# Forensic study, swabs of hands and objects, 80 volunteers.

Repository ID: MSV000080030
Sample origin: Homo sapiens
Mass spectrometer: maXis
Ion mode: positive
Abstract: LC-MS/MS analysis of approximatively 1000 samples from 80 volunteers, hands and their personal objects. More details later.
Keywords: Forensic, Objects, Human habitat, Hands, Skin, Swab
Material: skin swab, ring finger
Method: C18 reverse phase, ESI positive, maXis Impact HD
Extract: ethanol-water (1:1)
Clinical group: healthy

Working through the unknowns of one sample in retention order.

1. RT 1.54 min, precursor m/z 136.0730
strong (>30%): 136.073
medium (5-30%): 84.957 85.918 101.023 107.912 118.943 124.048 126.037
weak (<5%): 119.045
Tentative composition C6H11NNaO+. This scan alone may not settle the call.

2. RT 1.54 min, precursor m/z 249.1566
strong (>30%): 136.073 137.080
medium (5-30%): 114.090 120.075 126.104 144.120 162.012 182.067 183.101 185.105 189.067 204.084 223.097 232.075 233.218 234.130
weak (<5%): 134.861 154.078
Tentative composition C12H22N2NaO2+. Another ion of the same compound would help confirm this. (p = 0.73).
Peak assignments: 136.073 C6H11NNaO+; 114.090 C6H12NO+

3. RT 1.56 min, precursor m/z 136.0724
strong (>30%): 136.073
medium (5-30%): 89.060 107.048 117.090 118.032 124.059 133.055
Tentative composition C6H11NNaO+. This scan alone may not settle the call.

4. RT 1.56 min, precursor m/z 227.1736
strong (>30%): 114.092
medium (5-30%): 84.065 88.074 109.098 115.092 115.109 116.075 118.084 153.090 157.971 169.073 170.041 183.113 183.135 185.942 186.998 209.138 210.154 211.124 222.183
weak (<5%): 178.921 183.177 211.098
Tentative composition C12H23N2O2+. This scan alone may not settle the call. (p = 0.72).
Peak assignments: 183.113 C9H15N2O2+; 153.090 C9H13O2+; 114.092 C6H12NO+

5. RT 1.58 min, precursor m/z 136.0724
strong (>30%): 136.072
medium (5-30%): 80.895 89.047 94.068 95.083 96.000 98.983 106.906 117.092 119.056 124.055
Tentative composition C6H11NNaO+. This scan alone may not settle the call.

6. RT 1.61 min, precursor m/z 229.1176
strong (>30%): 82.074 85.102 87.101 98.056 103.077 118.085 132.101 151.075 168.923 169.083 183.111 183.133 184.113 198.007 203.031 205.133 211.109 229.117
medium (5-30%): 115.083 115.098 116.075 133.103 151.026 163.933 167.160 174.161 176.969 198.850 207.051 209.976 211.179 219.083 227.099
C10H17N2O4+; most likely C10H16N2O4 as [M+H]+. No structure assigned.

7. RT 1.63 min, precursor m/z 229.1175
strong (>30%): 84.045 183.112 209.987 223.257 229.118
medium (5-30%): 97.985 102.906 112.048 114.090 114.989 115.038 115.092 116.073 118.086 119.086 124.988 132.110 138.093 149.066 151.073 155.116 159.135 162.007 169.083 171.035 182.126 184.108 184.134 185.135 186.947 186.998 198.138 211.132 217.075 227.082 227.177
Tentative composition C10H17N2O4+.

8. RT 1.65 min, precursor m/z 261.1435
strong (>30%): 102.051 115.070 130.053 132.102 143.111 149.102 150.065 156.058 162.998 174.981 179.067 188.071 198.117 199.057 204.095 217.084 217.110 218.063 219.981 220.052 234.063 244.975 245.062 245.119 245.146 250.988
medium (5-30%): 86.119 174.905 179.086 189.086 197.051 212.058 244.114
Tentative composition C11H21N2O5+. This scan alone may not settle the call. Much of the strong signal is not assigned to this ion.

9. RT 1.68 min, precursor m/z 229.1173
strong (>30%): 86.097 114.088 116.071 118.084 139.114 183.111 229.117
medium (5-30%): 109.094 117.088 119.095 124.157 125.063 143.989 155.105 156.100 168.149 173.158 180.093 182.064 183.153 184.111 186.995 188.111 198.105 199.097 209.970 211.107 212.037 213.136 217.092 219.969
C10H17N2O4+; most likely C10H16N2O4 as [M+H]+. No structure assigned.

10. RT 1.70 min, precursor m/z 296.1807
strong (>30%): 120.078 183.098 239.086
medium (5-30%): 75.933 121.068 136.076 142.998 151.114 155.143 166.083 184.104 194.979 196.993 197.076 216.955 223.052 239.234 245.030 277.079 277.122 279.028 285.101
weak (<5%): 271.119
Fragments with one fitting formula: 136.076 C8H10NO+. Possible markers: 136.076 (tyrosine immonium). No confident formula. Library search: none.

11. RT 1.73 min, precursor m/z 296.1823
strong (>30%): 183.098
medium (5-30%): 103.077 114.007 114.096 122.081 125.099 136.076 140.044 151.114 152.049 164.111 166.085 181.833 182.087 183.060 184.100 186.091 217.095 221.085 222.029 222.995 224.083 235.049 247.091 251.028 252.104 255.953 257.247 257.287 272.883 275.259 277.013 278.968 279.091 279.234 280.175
Fragments with one fitting formula: 122.081 C4H12NO3+. No confident formula. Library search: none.

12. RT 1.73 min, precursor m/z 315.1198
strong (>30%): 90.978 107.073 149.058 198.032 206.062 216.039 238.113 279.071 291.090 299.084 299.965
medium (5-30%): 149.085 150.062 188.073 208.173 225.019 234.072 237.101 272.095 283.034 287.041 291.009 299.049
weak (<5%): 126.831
Tentative composition C18H19O5+. This scan alone may not settle the call. Much of the strong signal is not assigned to this ion.

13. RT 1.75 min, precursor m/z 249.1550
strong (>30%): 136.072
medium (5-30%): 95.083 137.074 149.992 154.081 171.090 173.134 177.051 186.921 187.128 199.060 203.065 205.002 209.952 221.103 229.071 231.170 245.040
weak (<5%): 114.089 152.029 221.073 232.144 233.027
Tentative composition C12H22N2NaO2+. Another ion of the same compound would help confirm this. (p = 0.69).
Peak assignments: 136.072 C6H11NNaO+

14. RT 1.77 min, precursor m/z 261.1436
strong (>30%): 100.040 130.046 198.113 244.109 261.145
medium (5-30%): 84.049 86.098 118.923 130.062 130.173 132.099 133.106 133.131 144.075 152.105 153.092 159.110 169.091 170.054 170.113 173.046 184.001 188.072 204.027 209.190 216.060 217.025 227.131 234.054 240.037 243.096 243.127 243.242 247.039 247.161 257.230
Tentative composition C11H21N2O5+. Much of the strong signal is not assigned to this ion.

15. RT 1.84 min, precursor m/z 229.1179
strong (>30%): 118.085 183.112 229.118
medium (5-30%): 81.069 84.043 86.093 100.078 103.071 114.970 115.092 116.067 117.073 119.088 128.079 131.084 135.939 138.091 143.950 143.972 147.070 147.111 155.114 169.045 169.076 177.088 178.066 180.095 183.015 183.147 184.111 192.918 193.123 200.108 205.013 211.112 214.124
C10H17N2O4+; most likely C10H16N2O4 as [M+H]+. No structure assigned.

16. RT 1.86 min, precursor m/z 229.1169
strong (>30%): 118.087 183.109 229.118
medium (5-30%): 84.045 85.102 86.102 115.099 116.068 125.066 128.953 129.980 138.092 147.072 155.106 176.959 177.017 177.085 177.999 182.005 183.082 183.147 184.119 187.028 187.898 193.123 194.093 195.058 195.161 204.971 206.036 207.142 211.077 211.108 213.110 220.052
Tentative composition C10H17N2O4+.
